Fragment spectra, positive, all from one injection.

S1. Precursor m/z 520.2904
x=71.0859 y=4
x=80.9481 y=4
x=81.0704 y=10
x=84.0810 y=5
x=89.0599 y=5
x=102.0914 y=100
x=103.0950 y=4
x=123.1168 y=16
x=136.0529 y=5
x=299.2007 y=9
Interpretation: Ranked ion formulas (unconfirmed): C28H42NO8+ 0.65. Assuming C28H42NO8+: peaks explained: 299.2007 C20H27O2+, 123.1168 C9H15+, 81.0704 C6H9+, 71.0859 C5H11+. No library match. Retention time: 3.4 min.

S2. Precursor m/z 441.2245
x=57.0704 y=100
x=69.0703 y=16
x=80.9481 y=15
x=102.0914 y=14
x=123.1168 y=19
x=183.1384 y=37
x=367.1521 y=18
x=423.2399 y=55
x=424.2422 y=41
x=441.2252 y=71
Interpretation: Best ion formula, uncertain: C24H34NaO6+. Estimated probability 0.58. Retention time: 4.2 min.
Fragment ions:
57.0704 C4H9+
69.0703 C5H9+
123.1168 C9H15+
183.1384 C11H19O2+
367.1521 C20H24NaO5+ (loss of C4H10O)
441.2252 precursor

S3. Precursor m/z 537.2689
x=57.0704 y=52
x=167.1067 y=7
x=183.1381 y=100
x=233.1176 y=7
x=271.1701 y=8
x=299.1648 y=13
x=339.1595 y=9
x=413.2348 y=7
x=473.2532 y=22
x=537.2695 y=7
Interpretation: Ion C28H41O10+, likely [M+H]+ of C28H40O10; structure open. Estimated probability 0.84. Retention time: 3.9 min.
Fragment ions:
57.0704 C4H9+
167.1067 C10H15O2+
183.1381 C11H19O2+
233.1176 C14H17O3+
271.1701 C18H23O2+
299.1648 C19H23O3+
413.2348 C25H33O5+
473.2532 C27H37O7+ (loss of CH2O2 + H2O)
537.2695 precursor

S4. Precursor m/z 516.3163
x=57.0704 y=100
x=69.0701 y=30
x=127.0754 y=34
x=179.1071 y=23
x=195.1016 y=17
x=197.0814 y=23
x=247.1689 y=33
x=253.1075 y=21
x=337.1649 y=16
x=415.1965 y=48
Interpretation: Ion C26H46NO9+, likely [M+NH4]+ of C26H42O9; structure open. Estimated probability 0.86. Retention time: 4.3 min.
Fragment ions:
57.0704 C4H9+
69.0701 C5H9+
127.0754 C7H11O2+
179.1071 C11H15O2+
195.1016 C11H15O3+
197.0814 C10H13O4+
247.1689 C16H23O2+
253.1075 C13H17O5+
415.1965 C20H31O9+

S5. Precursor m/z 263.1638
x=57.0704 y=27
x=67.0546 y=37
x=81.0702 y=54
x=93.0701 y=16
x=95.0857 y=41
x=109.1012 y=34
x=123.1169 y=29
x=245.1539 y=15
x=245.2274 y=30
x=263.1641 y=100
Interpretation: The ion is C16H23O3+. This scan alone may not settle the call. Estimated probability 0.95. Retention time: 4.3 min.
Candidates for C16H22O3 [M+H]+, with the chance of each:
0.05 4,7-ditert-butyl-5-hydroxy-3H-1-benzofuran-2-one, CC(C)(C)c1cc(O)c(C(C)(C)C)c2c1OC(=O)C2
0.03 5,7-ditert-butyl-3-hydroxy-3H-1-benzofuran-2-one, CC(C)(C)c1cc2c(c(C(C)(C)C)c1)OC(=O)C2O
0.03 comosusol B, C=CC(C)(C)c1cc(O)c(C=CC(C)(C)O)cc1O
0.89 none of these
Fragment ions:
57.0704 C4H9+
67.0546 C5H7+
81.0702 C6H9+
93.0701 C7H9+
95.0857 C7H11+
109.1012 C8H13+
123.1169 C9H15+
245.1539 C16H21O2+ (loss of H2O)
263.1641 precursor

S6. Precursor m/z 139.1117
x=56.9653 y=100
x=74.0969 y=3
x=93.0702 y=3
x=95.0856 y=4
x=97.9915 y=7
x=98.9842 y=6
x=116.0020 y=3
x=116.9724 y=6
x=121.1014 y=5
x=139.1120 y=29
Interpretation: The ion is C9H15O+. This scan alone may not settle the call. Some main peaks are unassigned, so the spectrum may be mixed. Retention time: 3.8 min.

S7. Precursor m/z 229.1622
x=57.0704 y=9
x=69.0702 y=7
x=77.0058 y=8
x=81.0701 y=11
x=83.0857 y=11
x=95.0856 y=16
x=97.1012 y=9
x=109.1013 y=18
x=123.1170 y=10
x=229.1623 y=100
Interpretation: Ion C13H25OS+, likely [M+H]+ of C13H24OS; structure open. Estimated probability 0.81. Retention time: 3.6 min.
Fragment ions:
57.0704 C4H9+
69.0702 C5H9+
77.0058 C2H5OS+
81.0701 C6H9+
83.0857 C6H11+
95.0856 C7H11+
97.1012 C7H13+
109.1013 C8H13+
123.1170 C9H15+
229.1623 precursor

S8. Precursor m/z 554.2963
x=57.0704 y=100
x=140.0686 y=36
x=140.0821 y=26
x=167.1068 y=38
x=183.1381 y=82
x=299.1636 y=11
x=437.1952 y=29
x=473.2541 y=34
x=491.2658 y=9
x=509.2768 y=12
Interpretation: Best ion formula, uncertain: C28H44NO10+. Another ion of the same compound would help confirm this. Estimated probability 0.70. Retention time: 3.8 min.
Fragment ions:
57.0704 C4H9+
167.1068 C10H15O2+
183.1381 C11H19O2+
299.1636 C19H23O3+
437.1952 C26H29O6+
473.2541 C27H37O7+ (loss of CH7NO3)
491.2658 C27H39O8+ (loss of CH5NO2)
509.2768 C27H41O9+ (loss of CH3NO)

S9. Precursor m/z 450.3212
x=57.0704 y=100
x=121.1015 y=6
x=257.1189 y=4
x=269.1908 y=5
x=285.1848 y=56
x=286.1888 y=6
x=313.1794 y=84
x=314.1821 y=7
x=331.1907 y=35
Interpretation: Ion C26H44NO5+, likely [M+NH4]+ of C26H40O5; structure open. Some main peaks are unassigned, so the spectrum may be mixed. Retention time: 4.3 min.

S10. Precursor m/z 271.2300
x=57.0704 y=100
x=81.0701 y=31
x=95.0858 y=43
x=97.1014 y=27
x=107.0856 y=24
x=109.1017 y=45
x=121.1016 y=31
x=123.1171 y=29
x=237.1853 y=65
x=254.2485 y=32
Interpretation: Low-mass fragments fit 57.0704 C4H9+. No confident formula. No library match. Retention time: 3.7 min.

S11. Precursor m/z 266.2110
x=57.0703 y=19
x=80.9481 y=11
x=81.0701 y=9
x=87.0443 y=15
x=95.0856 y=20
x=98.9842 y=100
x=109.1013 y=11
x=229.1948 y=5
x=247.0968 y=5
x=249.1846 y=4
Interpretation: Best ion formula, uncertain: C16H28NO2+. Another ion of the same compound would help confirm this. Some main peaks are unassigned, so the spectrum may be mixed. Retention time: 4.3 min.

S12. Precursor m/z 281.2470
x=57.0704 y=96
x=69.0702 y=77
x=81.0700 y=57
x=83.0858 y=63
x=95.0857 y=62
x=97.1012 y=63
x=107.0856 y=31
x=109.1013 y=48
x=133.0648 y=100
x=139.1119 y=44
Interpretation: The ion is C18H33O2+. Estimated probability 1.00. Retention time: 4.1 min.
Fragment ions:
57.0704 C4H9+
69.0702 C5H9+
81.0700 C6H9+
83.0858 C6H11+
95.0857 C7H11+
97.1012 C7H13+
107.0856 C8H11+
109.1013 C8H13+
139.1119 C9H15O+

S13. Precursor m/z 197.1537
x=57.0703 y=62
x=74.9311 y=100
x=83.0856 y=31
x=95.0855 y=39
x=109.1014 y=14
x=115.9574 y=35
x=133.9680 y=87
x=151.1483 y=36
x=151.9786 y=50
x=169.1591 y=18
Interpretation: Ion C12H21O2+, likely [M+H]+ of C12H20O2; structure open. Some main peaks are unassigned, so the spectrum may be mixed. Retention time: 3.4 min.

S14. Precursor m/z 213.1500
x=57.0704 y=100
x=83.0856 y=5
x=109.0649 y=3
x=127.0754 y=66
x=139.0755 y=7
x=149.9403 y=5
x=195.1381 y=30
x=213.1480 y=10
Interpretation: Low-mass fragments fit 83.0856 C6H11+, 57.0704 C4H9+. No confident formula. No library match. Retention time: 3.5 min.

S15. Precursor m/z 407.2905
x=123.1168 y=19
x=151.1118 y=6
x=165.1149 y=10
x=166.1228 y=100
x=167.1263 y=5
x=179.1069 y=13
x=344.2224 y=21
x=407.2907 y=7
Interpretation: Ranked ion formulas (unconfirmed): C23H39N2O4+ 0.84. If right, neutral C23H38N2O4, [M+H]+. Assuming C23H39N2O4+: fragments: 344.2224 C21H30NO3+, 179.1069 C11H15O2+, 166.1228 C10H16NO+, 151.1118 C10H15O+, 123.1168 C9H15+. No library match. Retention time: 3.8 min.

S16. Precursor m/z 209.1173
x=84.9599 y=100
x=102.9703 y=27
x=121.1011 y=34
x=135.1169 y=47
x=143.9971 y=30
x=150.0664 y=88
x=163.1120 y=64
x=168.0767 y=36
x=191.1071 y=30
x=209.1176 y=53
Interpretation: The ion is C12H17O3+. This scan alone may not settle the call. Retention time: 3.8 min.

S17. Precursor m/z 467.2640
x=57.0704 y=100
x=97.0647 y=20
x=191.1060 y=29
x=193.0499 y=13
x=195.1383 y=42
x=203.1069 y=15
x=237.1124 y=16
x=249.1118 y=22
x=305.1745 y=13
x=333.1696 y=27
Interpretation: Best ion formula, uncertain: C25H39O8+. Estimated probability 0.63. Retention time: 4.0 min.
Fragment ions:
57.0704 C4H9+
97.0647 C6H9O+
191.1060 C12H15O2+
193.0499 C10H9O4+
195.1383 C12H19O2+
203.1069 C13H15O2+
237.1124 C13H17O4+
249.1118 C14H17O4+
305.1745 C18H25O4+
333.1696 C19H25O5+

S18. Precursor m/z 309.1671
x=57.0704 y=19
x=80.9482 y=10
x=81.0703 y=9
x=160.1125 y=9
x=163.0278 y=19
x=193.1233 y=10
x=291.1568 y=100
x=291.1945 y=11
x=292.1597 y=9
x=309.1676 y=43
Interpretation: Ion C15H26NaO5+, likely [M+Na]+ of C15H26O5; structure open. Estimated probability 0.84. Retention time: 3.6 min.
Fragment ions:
57.0704 C4H9+
81.0703 C6H9+
193.1233 C12H17O2+
291.1568 C15H24NaO4+ (loss of H2O)
309.1676 precursor

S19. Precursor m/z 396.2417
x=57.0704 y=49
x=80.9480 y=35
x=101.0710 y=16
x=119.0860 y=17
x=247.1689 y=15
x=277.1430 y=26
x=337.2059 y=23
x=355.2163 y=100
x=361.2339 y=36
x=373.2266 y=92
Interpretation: Low-mass fragments fit 119.0860 C9H11+, 101.0710 C4H9N2O+, 57.0704 C4H9+. No confident formula. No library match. Retention time: 4.2 min.

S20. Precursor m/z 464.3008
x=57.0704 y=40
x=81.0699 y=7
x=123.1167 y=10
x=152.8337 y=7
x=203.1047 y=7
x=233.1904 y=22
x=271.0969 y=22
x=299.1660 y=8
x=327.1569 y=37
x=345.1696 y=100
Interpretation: Low-mass fragments fit 123.1167 C9H15+, 81.0699 C6H9+, 57.0704 C4H9+. No confident formula. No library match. Retention time: 4.3 min.

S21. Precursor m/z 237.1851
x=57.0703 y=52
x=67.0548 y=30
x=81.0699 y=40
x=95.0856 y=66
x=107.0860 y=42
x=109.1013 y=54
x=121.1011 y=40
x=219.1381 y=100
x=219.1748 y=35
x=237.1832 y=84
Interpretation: Precursor loses H2O to 219.1748. Low-mass fragments fit 121.1011 C9H13+, 109.1013 C8H13+, 107.0860 C8H11+, 95.0856 C7H11+, 81.0699 C6H9+, 67.0548 C5H7+, 57.0703 C4H9+. No confident formula. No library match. Retention time: 3.7 min.

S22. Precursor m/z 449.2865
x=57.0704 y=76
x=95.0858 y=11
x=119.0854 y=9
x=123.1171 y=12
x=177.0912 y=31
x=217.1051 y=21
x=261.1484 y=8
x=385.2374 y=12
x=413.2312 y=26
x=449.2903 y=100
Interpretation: Best ion formula, uncertain: C24H42NaO6+. Another ion of the same compound would help confirm this. Estimated probability 0.54. Retention time: 4.1 min.
Fragment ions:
57.0704 C4H9+
95.0858 C7H11+
119.0854 C9H11+
123.1171 C9H15+
177.0912 C11H13O2+
217.1051 C8H18NaO5+
449.2903 precursor

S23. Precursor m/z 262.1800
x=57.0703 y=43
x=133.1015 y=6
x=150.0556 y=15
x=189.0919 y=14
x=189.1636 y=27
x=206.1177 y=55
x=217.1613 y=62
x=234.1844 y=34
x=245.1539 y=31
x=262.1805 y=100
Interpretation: Ion C16H24NO2+, likely [M+H]+ of C16H23NO2; structure open. Estimated probability 0.90. Retention time: 3.6 min.
Candidates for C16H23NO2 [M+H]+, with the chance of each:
0.22 CC(C)(C)C1=CC(=CC(N)=O)C=C(C(C)(C)C)C1=O
0.78 none of these
Fragment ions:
57.0703 C4H9+
133.1015 C10H13+
150.0556 C8H8NO2+
189.0919 C12H13O2+ (loss of C4H11N)
189.1636 C14H21+ (loss of C2H3NO2)
206.1177 C12H16NO2+ (loss of C4H8)
234.1844 C15H24NO+ (loss of CO)
245.1539 C16H21O2+ (loss of NH3)
262.1805 precursor

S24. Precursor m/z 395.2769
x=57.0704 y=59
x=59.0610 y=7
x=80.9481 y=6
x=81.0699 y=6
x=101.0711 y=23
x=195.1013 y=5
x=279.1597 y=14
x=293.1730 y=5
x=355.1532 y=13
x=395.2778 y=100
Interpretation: Best ion formula, uncertain: C23H39O5+. This scan alone may not settle the call. Estimated probability 0.86. Retention time: 4.3 min.
Fragment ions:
57.0704 C4H9+
81.0699 C6H9+
195.1013 C11H15O3+
279.1597 C16H23O4+
395.2778 precursor

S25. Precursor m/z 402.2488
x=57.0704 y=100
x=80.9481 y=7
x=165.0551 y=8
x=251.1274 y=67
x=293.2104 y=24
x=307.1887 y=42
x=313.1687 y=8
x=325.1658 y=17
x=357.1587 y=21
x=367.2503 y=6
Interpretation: Low-mass fragments fit 57.0704 C4H9+. No confident formula. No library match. Retention time: 3.8 min.

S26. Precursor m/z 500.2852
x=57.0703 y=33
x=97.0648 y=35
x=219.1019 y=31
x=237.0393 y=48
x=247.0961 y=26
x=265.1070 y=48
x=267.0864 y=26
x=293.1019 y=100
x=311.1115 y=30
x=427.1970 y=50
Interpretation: Best ion formula, uncertain: C25H42NO9+. Another ion of the same compound would help confirm this. Estimated probability 0.59. Retention time: 4.0 min.
Fragment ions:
57.0703 C4H9+
97.0648 C6H9O+
219.1019 C13H15O3+
237.0393 C11H9O6+
247.0961 C14H15O4+
265.1070 C14H17O5+
267.0864 C13H15O6+
311.1115 C15H19O7+
427.1970 C21H31O9+ (loss of C4H11N)

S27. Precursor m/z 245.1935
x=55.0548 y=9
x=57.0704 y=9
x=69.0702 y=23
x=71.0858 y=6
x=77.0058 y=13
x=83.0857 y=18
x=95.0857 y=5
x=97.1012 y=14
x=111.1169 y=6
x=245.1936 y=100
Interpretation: Ion C14H29OS+, likely [M+H]+ of C14H28OS; structure open. Estimated probability 0.79. Retention time: 4.4 min.
Fragment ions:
55.0548 C4H7+
57.0704 C4H9+
69.0702 C5H9+
71.0858 C5H11+
77.0058 C2H5OS+
83.0857 C6H11+
95.0857 C7H11+
97.1012 C7H13+
111.1169 C8H15+
245.1936 precursor

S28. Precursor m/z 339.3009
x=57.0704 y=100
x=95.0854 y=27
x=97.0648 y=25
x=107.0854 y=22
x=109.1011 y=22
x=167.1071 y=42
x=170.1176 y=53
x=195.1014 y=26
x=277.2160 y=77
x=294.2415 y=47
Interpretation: Low-mass fragments fit 109.1011 C8H13+, 107.0854 C8H11+, 95.0854 C7H11+, 57.0704 C4H9+. Ranked ion formulas (unconfirmed): C20H39N2O2+ 0.33. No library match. Retention time: 4.2 min.

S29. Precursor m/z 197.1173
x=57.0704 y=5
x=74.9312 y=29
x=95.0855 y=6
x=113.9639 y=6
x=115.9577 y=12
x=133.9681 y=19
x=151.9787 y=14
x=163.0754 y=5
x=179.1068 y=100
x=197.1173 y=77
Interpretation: Ion C11H17O3+, likely [M+H]+ of C11H16O3; structure open. Estimated probability 0.80. Retention time: 3.6 min.
Fragment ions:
57.0704 C4H9+
95.0855 C7H11+
163.0754 C10H11O2+ (loss of CH6O)
179.1068 C11H15O2+ (loss of H2O)
197.1173 precursor

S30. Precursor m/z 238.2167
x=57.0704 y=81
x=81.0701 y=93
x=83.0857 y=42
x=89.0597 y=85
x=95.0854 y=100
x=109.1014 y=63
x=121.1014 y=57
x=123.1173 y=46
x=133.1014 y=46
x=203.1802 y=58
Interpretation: Ion C15H28NO+, likely [M+NH4]+ of C15H24O; structure open. Estimated probability 0.86. Retention time: 3.5 min.
Fragment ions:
57.0704 C4H9+
81.0701 C6H9+
83.0857 C6H11+
95.0854 C7H11+
109.1014 C8H13+
121.1014 C9H13+
123.1173 C9H15+
203.1802 C15H23+ (loss of H2O + NH3)

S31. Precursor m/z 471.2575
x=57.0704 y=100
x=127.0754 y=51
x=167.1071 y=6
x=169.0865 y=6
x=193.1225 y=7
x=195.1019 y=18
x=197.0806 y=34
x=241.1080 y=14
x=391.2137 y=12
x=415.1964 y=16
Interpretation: Precursor loses C4H8 to 415.1964. Ranked ion formulas (unconfirmed): C24H39O9+ 0.72. Assuming C24H39O9+: fragments: 415.1964 C20H31O9+, 391.2137 C22H31O6+, 241.1080 C12H17O5+, 197.0806 C10H13O4+, 195.1019 C11H15O3+, 193.1225 C12H17O2+, 169.0865 C9H13O3+, 167.1071 C10H15O2+, 127.0754 C7H11O2+, 57.0704 C4H9+. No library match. Retention time: 4.3 min.

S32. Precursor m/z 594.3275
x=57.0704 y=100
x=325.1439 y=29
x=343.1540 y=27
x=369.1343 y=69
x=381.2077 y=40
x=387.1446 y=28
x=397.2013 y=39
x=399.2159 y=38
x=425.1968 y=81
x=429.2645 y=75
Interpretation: Low-mass fragments fit 57.0704 C4H9+. No confident formula. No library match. Retention time: 4.1 min.

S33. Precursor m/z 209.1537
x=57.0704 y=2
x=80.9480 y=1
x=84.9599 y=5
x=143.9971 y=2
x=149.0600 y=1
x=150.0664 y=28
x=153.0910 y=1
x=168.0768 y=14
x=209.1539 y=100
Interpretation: The ion is C13H21O2+. This scan alone may not settle the call. Retention time: 4.4 min.

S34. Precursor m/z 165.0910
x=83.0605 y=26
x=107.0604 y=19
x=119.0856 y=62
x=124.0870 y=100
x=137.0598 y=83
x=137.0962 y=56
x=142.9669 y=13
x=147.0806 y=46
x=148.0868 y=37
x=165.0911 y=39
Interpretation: Ion C10H13O2+, likely [M+H]+ of C10H12O2; structure open. Estimated probability 0.79. Retention time: 4.3 min.
Candidates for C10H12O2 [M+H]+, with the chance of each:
0.18 Thymoquinone, CC1=CC(=O)C(C(C)C)=CC1=O
0.11 3-methyl-6-propan-2-ylcyclohexa-3,5-diene-1,2-dione, CC1=CC=C(C(C)C)C(=O)C1=O
0.06 Duroquinone, CC1=C(C)C(=O)C(C)=C(C)C1=O
0.04 2-methyl-6-propan-2-ylcyclohexa-2,5-diene-1,4-dione, CC1=CC(=O)C=C(C(C)C)C1=O
0.04 2,6-dimethyl-2,3-dihydro-1-benzofuran-4-ol, Cc1cc(O)c2c(c1)OC(C)C2
0.57 none of these
Fragment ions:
119.0856 C9H11+ (loss of CH2O2)
137.0598 C8H9O2+ (loss of C2H4)
137.0962 C9H13O+ (loss of CO)
147.0806 C10H11O+ (loss of H2O)
165.0911 precursor

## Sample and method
Source given for the study: environmental samples
Instrument: Q Exactive
Preparation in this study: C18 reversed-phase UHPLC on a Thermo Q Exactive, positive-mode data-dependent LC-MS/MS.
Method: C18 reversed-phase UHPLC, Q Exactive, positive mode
Data set: EMP 500 Metabolomics
Tags: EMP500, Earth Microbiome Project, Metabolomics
